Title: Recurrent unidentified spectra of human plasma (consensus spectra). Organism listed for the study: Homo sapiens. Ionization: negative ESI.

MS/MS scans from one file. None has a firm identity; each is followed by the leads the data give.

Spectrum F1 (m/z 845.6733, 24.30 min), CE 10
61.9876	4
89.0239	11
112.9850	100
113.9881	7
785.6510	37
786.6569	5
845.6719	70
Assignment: Ion formula probably C47H94N2O8P-.

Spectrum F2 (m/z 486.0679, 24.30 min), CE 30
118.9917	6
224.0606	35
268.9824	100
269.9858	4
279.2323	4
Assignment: Reads as inorganic or metal-containing ion.

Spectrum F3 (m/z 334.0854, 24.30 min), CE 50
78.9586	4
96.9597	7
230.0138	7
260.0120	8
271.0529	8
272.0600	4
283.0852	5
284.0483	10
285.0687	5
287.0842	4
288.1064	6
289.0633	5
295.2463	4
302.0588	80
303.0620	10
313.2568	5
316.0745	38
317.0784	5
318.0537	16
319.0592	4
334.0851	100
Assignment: C17H17ClNO4-; most likely C17H18ClNO4 as [M-H]-. No structure assigned.
Peak formulas, by exact mass: 78.9586 CClO2-; 260.0120 C13H7ClNO3- (loss of C4H10O); 271.0529 C16H12ClO2- (loss of CH5NO2); 284.0483 C16H11ClNO2- (loss of CH6O2); 289.0633 C16H14ClO3- (loss of CH3NO); 302.0588 C16H13ClNO3- (loss of CH4O); 316.0745 C17H15ClNO3- (loss of H2O); 318.0537 C16H13ClNO4- (loss of CH4); 334.0851 C17H17ClNO4- precursor

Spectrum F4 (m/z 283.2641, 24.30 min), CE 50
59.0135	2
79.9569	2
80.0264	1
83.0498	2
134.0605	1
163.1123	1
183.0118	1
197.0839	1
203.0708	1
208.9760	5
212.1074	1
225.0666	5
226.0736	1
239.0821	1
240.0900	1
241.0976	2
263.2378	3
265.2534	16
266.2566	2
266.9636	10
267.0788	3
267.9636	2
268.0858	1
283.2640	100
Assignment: C18H35O2-; most likely C18H36O2 as [M-H]-. No structure assigned.

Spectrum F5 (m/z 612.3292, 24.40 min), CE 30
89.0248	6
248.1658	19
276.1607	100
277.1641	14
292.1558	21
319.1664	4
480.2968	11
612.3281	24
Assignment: Ion formula probably C33H46N3O8-. A better scan would help confirm this.
Peak formulas, by exact mass: 89.0248 C3H5O3-; 248.1658 C15H22NO2-; 276.1607 C16H22NO3-; 292.1558 C16H22NO4-; 319.1664 C17H23N2O4-; 480.2968 C26H42NO7- (loss of C7H4N2O); 612.3281 C33H46N3O8- precursor
Possible structures for C33H47N3O8 [M-H]- (probability): CCCC(=O)Nc1ccc(OCC(O)CN(CC(O)COc2ccc(NC(=O)CCC)cc2C(C)=O)C(C)C)c(C(C)=O)c1, p=32%; other, p=68%

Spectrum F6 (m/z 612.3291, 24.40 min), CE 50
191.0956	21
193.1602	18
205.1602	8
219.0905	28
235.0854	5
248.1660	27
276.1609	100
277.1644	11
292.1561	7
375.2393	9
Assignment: Tentatively CCCC(=O)Nc1ccc(OCC(O)CN(CC(O)COc2ccc(NC(=O)CCC)cc2C(C)=O)C(C)C)c(C(C)=O)c1 (C33H47N3O8, [M-H]-).
Peak formulas, by exact mass: 191.0956 C11H13NO2-•; 193.1602 C13H21O-; 205.1602 C14H21O-; 219.0905 C12H13NO3-•; 248.1660 C15H22NO2-; 276.1609 C16H22NO3-; 292.1561 C16H22NO4-; 375.2393 C19H35O7-
Possible structures for C33H47N3O8 [M-H]- (probability): CCCC(=O)Nc1ccc(OCC(O)CN(CC(O)COc2ccc(NC(=O)CCC)cc2C(C)=O)C(C)C)c(C(C)=O)c1, p=51%; other, p=49%

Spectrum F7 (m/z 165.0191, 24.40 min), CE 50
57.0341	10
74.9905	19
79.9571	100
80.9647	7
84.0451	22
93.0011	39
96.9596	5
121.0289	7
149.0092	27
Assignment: C8H5O4-; most likely C8H6O4 as [M-H]-. No structure assigned. Much of the strong signal is not assigned to this ion.

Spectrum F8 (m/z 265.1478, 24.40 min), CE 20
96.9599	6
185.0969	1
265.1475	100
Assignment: C12H25O4S-; most likely C12H26O4S as [M-H]-. No structure assigned. A better scan would help confirm this.
Peak formulas, by exact mass: 96.9599 HO4S- (loss of C12H24); 265.1475 C12H25O4S- precursor
Possible structures for C12H26O4S [M-H]- (probability): Dodecyl sulfate, CCCCCCCCCCCCOS(=O)(=O)O, p=21%; dodecan-5-yl hydrogen sulfate, CCCCCCCC(CCCC)OS(=O)(=O)O, p=5%; dodecan-6-yl hydrogen sulfate, CCCCCCC(CCCCC)OS(=O)(=O)O, p=5%; 2-methylundecyl hydrogen sulfate, CCCCCCCCCC(C)COS(=O)(=O)O, p=4%; other, p=65%

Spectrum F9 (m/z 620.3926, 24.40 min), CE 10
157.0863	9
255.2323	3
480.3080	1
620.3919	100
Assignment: Ion formula probably C31H59NO9P-. Likely class: Glycerophospholipids.
Peak formulas, by exact mass: 157.0863 C8H13O3-; 255.2323 C16H31O2-; 480.3080 C23H47NO7P- (loss of C8H12O2); 620.3919 C31H59NO9P- precursor
Possible structures for C31H60NO9P [M-H]- (probability): CCCCCCCCCCCC(=O)OC(COC(=O)CCCCCCCCCCCCCNC(C)=O)COP(=O)(O)O, p=18%; CCCCCCCCCCCCCCCC(=O)OC(COC(=O)CCCCCCCCCNC(C)=O)COP(=O)(O)O, p=5%; CCCCCCCCCCCCCC(=O)OC(COC(=O)CCCCCCCCCCCNC(C)=O)COP(=O)(O)O, p=4%; CCCCCCCCCCCCC(=O)OC(COC(=O)CCCCCCCCCCCCNC(C)=O)COP(=O)(O)O, p=4%; CCCCCCCCCC(=O)OC(COC(=O)CCCCCCCCCCCCCCCNC(C)=O)COP(=O)(O)O, p=4%; other, p=65%

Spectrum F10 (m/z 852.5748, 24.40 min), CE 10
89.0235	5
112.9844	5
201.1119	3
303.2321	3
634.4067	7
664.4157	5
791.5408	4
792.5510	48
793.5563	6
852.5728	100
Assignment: Tentatively the lipid PE 40:5 (C45H80NO8P, [M+CH3COO]-).
Peak formulas, by exact mass: 89.0235 C3H5O3-; 303.2321 C20H31O2-; 634.4067 C32H61NO9P-; 664.4157 C33H63NO10P- (loss of C14H20); 792.5510 C45H79NO8P- (loss of C2H4O2); 852.5728 C47H83NO10P- precursor

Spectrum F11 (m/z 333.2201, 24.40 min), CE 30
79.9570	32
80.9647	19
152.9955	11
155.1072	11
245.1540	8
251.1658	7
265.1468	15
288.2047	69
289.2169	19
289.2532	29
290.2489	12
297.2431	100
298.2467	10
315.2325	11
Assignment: Composition C18H34ClO3-; not identified further.

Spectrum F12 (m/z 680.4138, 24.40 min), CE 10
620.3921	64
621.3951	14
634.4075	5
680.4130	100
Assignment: Ion formula probably C33H63NO11P-.
Peak formulas, by exact mass: 620.3921 C31H59NO9P- (loss of C2H4O2); 634.4075 C32H61NO9P- (loss of CH2O2); 680.4130 C33H63NO11P- precursor

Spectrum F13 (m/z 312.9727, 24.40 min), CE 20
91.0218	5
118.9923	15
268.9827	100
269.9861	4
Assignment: Precursor loses CO2 to 268.9827. Tentative formulas, best first: C8H10ClN2O5S2- (score 0.09, explains 84%).

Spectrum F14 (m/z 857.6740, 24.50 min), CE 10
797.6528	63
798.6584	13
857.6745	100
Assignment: C48H94N2O8P-; most likely C47H93N2O6P as [M+HCOO]-. No structure assigned. Likely class: Sphingolipids.
Peak formulas, by exact mass: 797.6528 C46H90N2O6P- (loss of C2H4O2); 857.6745 C48H94N2O8P- precursor

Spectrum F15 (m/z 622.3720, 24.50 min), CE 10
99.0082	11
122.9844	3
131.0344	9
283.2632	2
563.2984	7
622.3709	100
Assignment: Ion formula probably C30H57NO10P-.
Peak formulas, by exact mass: 99.0082 C4H3O3-; 122.9844 C2H4O4P-; 131.0344 C5H7O4-; 283.2632 C18H35O2-; 563.2984 C27H48O10P- (loss of C3H9N); 622.3709 C30H57NO10P- precursor
